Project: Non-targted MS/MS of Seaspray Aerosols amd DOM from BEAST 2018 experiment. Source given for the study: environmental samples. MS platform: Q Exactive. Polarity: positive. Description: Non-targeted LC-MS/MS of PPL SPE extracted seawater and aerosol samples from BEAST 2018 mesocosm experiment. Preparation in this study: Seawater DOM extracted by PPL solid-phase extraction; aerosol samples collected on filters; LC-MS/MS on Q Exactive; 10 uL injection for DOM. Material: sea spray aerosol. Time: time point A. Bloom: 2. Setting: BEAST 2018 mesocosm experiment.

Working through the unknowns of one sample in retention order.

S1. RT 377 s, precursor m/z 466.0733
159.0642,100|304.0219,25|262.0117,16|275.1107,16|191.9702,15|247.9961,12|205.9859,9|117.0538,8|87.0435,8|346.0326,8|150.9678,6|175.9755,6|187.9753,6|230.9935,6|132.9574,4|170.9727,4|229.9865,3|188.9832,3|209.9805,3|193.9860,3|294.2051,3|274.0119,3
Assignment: Mass differences fit C6H10O5 to 304.0219. By mass alone: 159.0642 C7H11O4+, 117.0538 C5H9O3+, 87.0435 C4H7O2+.

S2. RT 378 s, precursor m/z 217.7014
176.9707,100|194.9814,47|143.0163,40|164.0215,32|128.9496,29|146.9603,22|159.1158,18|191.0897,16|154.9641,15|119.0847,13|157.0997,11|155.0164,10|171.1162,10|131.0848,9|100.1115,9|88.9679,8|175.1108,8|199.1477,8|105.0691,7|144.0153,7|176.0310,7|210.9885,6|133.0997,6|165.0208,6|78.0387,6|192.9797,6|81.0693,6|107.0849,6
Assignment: Unknown.

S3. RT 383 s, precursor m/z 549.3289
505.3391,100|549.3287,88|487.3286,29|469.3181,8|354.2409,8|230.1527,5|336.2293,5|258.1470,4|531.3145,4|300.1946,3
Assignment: Ion formula probably C33H45N2O5+.
Annotated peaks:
- 549.3287 = C33H45N2O5+ precursor
- 505.3391 = C32H45N2O3+ (CO2 lost)
- 487.3286 = C32H43N2O2+ (CH2O3 lost)
- 469.3181 = C32H41N2O+ (CH4O4 lost)
- 354.2409 = C23H32NO2+ (C10H13NO3 lost)
- 336.2293 = C23H30NO+
- 258.1470 = C16H20NO2+
- 230.1527 = C15H20NO+
